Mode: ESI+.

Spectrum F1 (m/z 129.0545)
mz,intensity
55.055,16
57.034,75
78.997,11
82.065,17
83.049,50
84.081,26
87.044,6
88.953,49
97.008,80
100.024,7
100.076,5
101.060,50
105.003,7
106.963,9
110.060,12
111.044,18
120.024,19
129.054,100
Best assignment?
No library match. Formula: undetermined. Precursor loses H2O to 111.044, CO to 101.060, CH2O2 to 83.049, C2H2O3 to 55.055. Fragments with one fitting formula: 111.044 C6H7O2+, 101.060 C5H9O2+, 87.044 C4H7O2+, 83.049 C5H7O+, 57.034 C3H5O+, 55.055 C4H7+. Eluted at 0.2 min.

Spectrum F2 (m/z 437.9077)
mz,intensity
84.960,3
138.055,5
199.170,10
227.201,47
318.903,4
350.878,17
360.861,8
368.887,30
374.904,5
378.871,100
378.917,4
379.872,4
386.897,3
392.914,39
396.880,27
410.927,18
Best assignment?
Likely inorganic or metal-containing ion. (p = 0.80). Eluted at 0.2 min.

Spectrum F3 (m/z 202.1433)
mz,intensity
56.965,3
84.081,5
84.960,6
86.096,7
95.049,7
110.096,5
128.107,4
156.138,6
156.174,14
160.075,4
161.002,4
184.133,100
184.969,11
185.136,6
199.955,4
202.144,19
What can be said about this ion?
Best ion formula, uncertain: C10H20NO3+. (p = 0.88). Eluted at 0.2 min.
Peaks: 202.144: precursor; 184.133: C10H18NO2+ loss of H2O; 156.138: C9H18NO+ loss of CH2O2; 110.096: C7H12N+ loss of C3H8O3; 95.049: C6H7O+ loss of C4H13NO2; 86.096: C5H12N+ loss of C5H8O3; 84.081: C5H10N+ loss of C5H10O3

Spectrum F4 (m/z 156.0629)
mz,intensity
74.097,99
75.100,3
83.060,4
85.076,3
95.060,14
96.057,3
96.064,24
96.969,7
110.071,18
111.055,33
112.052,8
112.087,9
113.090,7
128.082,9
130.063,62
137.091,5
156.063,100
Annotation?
Composition C5H11NNaO3+; not identified further. Another ion of the same compound would help confirm this. Eluted at 0.3 min.

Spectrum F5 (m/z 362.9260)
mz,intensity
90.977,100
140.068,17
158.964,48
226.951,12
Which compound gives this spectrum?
Likely inorganic or metal-containing ion. (p = 0.80). Eluted at 0.3 min.

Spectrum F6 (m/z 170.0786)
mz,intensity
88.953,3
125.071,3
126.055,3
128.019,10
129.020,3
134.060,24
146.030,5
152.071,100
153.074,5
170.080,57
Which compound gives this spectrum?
Composition C6H13NNaO3+; not identified further. Another ion of the same compound would help confirm this. Eluted at 0.3 min.

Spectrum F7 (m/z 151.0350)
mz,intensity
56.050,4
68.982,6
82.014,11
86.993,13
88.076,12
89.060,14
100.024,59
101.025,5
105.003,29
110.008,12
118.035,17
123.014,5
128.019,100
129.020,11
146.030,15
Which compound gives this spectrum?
Probably not a sample metabolite as such: magnesium adduct ion, MgC5H7N2O2+. (p = 0.79). Eluted at 0.3 min.

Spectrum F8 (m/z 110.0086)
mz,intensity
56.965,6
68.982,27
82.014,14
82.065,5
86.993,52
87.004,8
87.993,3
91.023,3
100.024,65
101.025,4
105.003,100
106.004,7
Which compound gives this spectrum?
Probably not a sample metabolite as such: magnesium adduct ion, MgC3H4NO2+. (p = 0.96). Eluted at 0.3 min.

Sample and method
Organism or sample type: Homo sapiens
Instrument: Q Exactive
Study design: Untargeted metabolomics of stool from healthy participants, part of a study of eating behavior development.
Method: C18 RP-UHPLC, Q Exactive, positive mode
Material: stool
Extract: ethanol-water (9:1)
Clinical group: healthy
Data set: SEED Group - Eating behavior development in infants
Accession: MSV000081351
